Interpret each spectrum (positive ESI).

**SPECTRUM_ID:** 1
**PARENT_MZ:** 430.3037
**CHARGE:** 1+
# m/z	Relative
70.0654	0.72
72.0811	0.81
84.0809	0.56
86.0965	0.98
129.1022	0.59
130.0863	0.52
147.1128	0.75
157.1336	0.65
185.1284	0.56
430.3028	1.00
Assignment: [M+H]+ of C20H39N5O5; a weak lead is CCC(C)C(N)C(=O)NC(C(=O)NC(C)C(=O)NC(CCCCN)C(=O)O)C(C)C or something close to it. Likely class: Polypeptides. (p = 0.52). tR 36 s.
Peak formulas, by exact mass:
  430.3028 = precursor
  185.1284 = C9H17N2O2+
  157.1336 = C8H17N2O+
  147.1128 = C6H15N2O2+
  130.0863 = C6H12NO2+
  129.1022 = C6H13N2O+
  86.0965 = C5H12N+
  84.0809 = C5H10N+
  72.0811 = C4H10N+
  70.0654 = C4H8N+

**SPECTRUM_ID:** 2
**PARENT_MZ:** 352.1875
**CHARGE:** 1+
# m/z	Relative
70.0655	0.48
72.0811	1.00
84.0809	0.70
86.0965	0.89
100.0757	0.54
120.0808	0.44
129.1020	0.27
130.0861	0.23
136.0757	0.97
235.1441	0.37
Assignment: Likely formula C17H25N3O5 ([M+H]+, ion C17H26N3O5+). This scan alone may not settle the call. (p = 0.82). tR 40 s.
Peak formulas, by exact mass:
  235.1441 = C13H19N2O2+
  136.0757 = C8H10NO+
  130.0861 = C6H12NO2+
  129.1020 = C6H13N2O+
  120.0808 = C8H10N+
  100.0757 = C5H10NO+
  86.0965 = C5H12N+
  84.0809 = C5H10N+
  72.0811 = C4H10N+
  70.0655 = C4H8N+

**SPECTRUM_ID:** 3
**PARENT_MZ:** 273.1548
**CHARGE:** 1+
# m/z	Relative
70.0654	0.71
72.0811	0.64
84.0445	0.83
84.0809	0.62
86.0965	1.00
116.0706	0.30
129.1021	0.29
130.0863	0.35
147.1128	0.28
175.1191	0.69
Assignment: Best ion formula, uncertain: C11H21N4O4+. (p = 0.66). tR 27 s.
Peak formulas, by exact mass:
  175.1191 = C6H15N4O2+ loss of C5H6O2
  147.1128 = C6H15N2O2+
  130.0863 = C6H12NO2+
  129.1021 = C6H13N2O+
  116.0706 = C5H10NO2+
  86.0965 = C5H12N+
  84.0809 = C5H10N+
  84.0445 = C4H6NO+
  72.0811 = C4H10N+
  70.0654 = C4H8N+

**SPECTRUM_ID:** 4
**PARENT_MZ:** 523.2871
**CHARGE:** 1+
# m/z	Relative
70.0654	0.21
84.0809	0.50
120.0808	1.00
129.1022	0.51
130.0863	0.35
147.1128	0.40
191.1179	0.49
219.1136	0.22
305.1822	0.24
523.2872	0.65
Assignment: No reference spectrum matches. Candidate ion formulas, none certain: C23H43N2O11+, score 0.20. Low-mass fragments fit 147.1128 C6H15N2O2+, 130.0863 C6H12NO2+, 129.1022 C6H13N2O+, 120.0808 C8H10N+, 84.0809 C5H10N+, 70.0654 C4H8N+. Possible markers: 120.0808 (phenylalanine immonium), 84.0809 (lysine or pipecolate immonium), 70.0654 (proline immonium). tR 34 s.

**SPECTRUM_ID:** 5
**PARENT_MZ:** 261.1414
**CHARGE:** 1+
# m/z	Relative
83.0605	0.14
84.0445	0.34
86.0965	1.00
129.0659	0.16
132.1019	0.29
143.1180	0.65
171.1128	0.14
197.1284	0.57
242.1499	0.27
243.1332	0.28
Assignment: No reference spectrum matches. No confident formula. Low-mass fragments fit 132.1019 C6H14NO2+, 86.0965 C5H12N+, 83.0605 C4H7N2+. Possible markers: 86.0965 (leucine or isoleucine immonium). tR 36 s.

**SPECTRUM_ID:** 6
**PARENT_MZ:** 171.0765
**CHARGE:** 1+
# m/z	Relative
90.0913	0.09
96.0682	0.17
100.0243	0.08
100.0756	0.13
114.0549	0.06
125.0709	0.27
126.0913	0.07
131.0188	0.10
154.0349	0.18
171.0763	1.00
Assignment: Best ion formula, uncertain: C7H11N2O3+. (p = 0.54). tR 20 s.
Candidates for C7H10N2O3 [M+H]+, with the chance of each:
  0.44 1-methyl-5-imidazolelactic acid, Cn1cncc1CC(O)C(=O)O
  0.56 none of these
Peak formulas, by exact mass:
  171.0763 = precursor
  125.0709 = C6H9N2O+ loss of CH2O2
  114.0549 = C5H8NO2+ loss of C2H3NO
  100.0756 = C5H10NO+ loss of C2HNO2

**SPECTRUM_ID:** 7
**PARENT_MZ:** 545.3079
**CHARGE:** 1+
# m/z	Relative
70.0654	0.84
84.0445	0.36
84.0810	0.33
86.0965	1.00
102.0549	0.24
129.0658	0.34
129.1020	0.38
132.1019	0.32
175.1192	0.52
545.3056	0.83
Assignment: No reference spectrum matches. No confident formula. Low-mass fragments fit 129.0658 C5H9N2O2+, 102.0549 C4H8NO2+, 86.0965 C5H12N+, 84.0810 C5H10N+, 84.0445 C4H6NO+, 70.0654 C4H8N+. Possible markers: 86.0965 (leucine or isoleucine immonium), 84.0810 (lysine or pipecolate immonium), 84.0445 (glutamate or glutamine fragment). tR 25 s.

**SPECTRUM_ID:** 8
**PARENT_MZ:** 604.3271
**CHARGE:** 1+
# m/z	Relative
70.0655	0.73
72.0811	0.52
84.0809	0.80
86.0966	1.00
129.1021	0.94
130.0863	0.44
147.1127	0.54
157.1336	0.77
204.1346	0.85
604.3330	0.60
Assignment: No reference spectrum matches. No confident formula. Low-mass fragments fit 157.1336 C8H17N2O+, 147.1127 C6H15N2O2+, 130.0863 C6H12NO2+, 86.0966 C5H12N+, 84.0809 C5H10N+, 72.0811 C4H10N+, 70.0655 C4H8N+. Possible markers: 86.0966 (leucine or isoleucine immonium), 84.0809 (lysine or pipecolate immonium), 70.0655 (proline immonium). tR 30 s.

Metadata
Organism or sample type: Mus musculus
Mass spectrometer: Q Exactive
Study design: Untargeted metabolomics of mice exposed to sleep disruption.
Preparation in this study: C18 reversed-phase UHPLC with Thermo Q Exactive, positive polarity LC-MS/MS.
Treatment: sleep disruption (group not specified)
Strain: C57BL/6N
Method: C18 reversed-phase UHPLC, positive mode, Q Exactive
Project: ONR MouseStudy
Keywords: Sleep disruption
MassIVE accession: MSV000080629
